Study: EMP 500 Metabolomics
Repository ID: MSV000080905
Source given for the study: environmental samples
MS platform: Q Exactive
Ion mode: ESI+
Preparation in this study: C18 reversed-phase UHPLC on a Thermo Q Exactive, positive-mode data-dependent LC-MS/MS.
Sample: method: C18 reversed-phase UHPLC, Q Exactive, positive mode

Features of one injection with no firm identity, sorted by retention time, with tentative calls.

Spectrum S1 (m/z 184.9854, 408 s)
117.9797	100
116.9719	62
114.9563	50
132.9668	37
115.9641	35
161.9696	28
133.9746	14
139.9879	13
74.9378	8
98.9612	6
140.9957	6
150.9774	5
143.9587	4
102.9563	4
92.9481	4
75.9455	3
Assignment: Reads as inorganic or metal-containing ion.

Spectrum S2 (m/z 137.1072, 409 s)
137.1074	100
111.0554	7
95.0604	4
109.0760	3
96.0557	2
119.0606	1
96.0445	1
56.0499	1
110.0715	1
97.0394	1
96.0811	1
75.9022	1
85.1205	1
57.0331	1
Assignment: Ion formula C8H13N2+; adduct and structure open.

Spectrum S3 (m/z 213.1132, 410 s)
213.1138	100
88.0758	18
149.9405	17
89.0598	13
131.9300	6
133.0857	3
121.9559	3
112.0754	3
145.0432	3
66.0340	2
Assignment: Reads as inorganic or metal-containing ion. A better scan would help confirm this.

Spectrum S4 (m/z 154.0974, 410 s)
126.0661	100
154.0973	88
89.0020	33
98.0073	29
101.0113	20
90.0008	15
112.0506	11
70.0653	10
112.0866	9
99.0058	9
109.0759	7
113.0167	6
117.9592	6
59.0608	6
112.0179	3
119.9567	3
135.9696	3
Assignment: C7H12N3O+; most likely C7H11N3O as [M+H]+. No structure assigned.
Peak assignments: 59.0608: C2H7N2+ loss of C5H5NO; 70.0653: C4H8N+ loss of C3H4N2O; 109.0759: C6H9N2+ loss of CH3NO; 112.0506: C4H6N3O+ loss of C3H6; 112.0866: C5H10N3+ loss of C2H2O; 126.0661: C5H8N3O+ loss of C2H4; 154.0973: precursor

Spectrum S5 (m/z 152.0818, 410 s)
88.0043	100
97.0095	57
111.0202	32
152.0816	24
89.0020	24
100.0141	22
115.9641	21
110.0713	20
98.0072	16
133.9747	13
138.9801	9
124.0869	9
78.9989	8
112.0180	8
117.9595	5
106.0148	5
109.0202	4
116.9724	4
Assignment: Tentative composition C7H10N3O+. Some main peaks are unassigned, so the spectrum may be mixed.

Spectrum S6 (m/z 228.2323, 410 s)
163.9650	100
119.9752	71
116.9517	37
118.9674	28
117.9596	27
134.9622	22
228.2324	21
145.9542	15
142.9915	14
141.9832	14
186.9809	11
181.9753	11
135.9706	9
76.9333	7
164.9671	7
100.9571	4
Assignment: Reads as inorganic or metal-containing ion.

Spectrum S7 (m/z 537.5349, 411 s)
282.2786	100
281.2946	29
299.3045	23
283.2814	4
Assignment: Tentatively N-[2-(hexadecanoylamino)ethyl]hexadecanamide, CCCCCCCCCCCCCCCC(=O)NCCNC(=O)CCCCCCCCCCCCCCC or a related isomer (C34H68N2O2, [M+H]+). Likely class: Fatty Acyls.
Possible structures for C34H68N2O2 [M+H]+ (probability): N-[2-(hexadecanoylamino)ethyl]hexadecanamide, CCCCCCCCCCCCCCCC(=O)NCCNC(=O)CCCCCCCCCCCCCCC 68%; none of these 32%
Peak assignments: 281.2946: C18H37N2+; 282.2786: C18H36NO+; 299.3045: C18H39N2O+

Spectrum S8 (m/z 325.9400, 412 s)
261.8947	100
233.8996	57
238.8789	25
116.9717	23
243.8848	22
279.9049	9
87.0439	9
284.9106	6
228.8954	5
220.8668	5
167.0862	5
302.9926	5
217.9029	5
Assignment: Reads as inorganic or metal-containing ion.

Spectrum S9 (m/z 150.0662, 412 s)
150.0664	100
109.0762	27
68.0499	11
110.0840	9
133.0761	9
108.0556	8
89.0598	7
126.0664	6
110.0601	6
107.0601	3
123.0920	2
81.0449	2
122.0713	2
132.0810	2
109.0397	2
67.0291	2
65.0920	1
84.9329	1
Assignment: Tentative composition C7H8N3O+.

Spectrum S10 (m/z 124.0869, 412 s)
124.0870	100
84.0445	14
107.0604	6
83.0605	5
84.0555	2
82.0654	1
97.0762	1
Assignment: Ion formula C6H10N3+; adduct and structure open.

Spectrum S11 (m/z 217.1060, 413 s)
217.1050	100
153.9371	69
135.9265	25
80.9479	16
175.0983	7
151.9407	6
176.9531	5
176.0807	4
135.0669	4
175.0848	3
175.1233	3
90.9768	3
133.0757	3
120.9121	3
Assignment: Reads as inorganic or metal-containing ion.

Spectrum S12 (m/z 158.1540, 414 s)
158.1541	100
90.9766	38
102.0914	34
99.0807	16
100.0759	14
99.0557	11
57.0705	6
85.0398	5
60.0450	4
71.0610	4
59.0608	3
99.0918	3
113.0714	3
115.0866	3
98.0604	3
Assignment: C9H20NO+; most likely C9H19NO as [M+H]+. No structure assigned.
Peak assignments: 57.0705: C4H9+; 60.0450: C2H6NO+ loss of C7H14; 99.0807: C6H11O+ loss of C3H9N; 100.0759: C5H10NO+ loss of C4H10; 102.0914: C5H12NO+ loss of C4H8; 158.1541: precursor

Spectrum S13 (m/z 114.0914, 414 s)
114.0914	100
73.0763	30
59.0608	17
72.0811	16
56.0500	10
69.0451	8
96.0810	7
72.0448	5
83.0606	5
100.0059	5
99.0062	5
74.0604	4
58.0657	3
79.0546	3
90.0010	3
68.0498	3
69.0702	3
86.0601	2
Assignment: C6H12NO+; most likely C6H11NO as [M+H]+. No structure assigned.

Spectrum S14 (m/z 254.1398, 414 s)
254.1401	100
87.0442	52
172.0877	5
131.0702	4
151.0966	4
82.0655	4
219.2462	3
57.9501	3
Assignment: By mass alone: 87.0442 C4H7O2+, 82.0655 C5H8N+. Candidate ion formulas, none certain: C13H20NO4+ (83% of fragment height). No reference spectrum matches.

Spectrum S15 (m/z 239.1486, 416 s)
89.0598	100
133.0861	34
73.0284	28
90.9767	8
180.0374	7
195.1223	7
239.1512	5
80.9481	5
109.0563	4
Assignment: Likely pentaethylene glycol, OCCOCCOCCOCCOCCO (C10H22O6, [M+H]+). Likely class: Organooxygen compounds.
Possible structures for C10H22O6 [M+H]+ (probability): pentaethylene glycol, OCCOCCOCCOCCOCCO 86%; none of these 14%
Peak assignments: 73.0284: C3H5O2+; 89.0598: C4H9O2+; 133.0861: C6H13O3+; 195.1223: C8H19O5+ loss of C2H4O; 239.1512: precursor

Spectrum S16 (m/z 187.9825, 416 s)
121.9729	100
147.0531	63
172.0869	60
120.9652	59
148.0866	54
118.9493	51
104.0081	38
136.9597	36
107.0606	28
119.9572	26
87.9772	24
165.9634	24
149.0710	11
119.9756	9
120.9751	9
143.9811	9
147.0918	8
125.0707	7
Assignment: Reads as inorganic or metal-containing ion.

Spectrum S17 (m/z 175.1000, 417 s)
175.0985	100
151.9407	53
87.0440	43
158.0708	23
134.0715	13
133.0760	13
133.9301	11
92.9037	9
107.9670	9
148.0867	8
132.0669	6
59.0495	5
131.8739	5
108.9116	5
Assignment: No formula scored well. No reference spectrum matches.

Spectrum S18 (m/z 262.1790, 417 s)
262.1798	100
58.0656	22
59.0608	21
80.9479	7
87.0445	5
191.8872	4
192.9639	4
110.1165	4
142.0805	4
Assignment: Tentative composition C16H24NO2+. A better scan would help confirm this.

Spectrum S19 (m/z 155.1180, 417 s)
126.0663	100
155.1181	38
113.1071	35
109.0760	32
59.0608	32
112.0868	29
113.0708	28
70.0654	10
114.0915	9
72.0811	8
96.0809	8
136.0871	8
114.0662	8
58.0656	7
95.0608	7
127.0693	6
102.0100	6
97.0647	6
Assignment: C8H15N2O+; most likely C8H14N2O as [M+H]+. No structure assigned.

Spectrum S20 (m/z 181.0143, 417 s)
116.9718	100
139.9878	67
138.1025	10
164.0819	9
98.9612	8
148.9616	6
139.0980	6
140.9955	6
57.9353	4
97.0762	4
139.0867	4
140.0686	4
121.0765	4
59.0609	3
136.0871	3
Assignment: Likely nickel adduct ion: NiC6H9N3+.

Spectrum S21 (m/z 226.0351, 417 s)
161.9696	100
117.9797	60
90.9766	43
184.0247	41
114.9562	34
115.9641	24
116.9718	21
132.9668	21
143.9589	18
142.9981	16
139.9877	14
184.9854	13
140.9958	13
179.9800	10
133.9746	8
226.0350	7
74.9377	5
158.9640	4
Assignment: Reads as inorganic or metal-containing ion.

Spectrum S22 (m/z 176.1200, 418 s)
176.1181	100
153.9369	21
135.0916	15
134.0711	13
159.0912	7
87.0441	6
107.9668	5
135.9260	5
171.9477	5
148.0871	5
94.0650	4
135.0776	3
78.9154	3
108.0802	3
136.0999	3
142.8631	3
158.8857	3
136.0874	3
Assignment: Ion formula C10H14N3+; adduct and structure open.

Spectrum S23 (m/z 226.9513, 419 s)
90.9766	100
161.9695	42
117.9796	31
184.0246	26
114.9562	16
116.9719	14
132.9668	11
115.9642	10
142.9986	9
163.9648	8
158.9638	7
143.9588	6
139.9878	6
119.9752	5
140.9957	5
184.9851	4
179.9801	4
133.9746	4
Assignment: Reads as inorganic or metal-containing ion.

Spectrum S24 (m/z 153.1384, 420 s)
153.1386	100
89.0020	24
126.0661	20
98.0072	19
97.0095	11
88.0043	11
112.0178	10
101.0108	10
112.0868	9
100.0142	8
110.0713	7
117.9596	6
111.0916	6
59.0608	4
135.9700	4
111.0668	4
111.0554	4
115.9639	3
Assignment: Tentative composition C9H17N2+. A better scan would help confirm this.

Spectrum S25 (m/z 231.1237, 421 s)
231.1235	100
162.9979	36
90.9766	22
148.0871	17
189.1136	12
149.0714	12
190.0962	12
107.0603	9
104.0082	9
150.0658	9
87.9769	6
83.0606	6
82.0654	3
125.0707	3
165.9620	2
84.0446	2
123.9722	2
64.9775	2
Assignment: Ion formula C12H15N4O+; adduct and structure open. A better scan would help confirm this.
Peak assignments: 82.0654: C5H8N+; 83.0606: C4H7N2+; 84.0446: C4H6NO+; 107.0603: C6H7N2+; 125.0707: C6H9N2O+; 148.0871: C8H10N3+ loss of C4H5NO; 149.0714: C8H9N2O+ loss of C4H6N2; 150.0658: C7H8N3O+ loss of C5H7N; 189.1136: C10H13N4+ loss of C2H2O; 190.0962: C10H12N3O+ loss of C2H3N; 231.1235: precursor
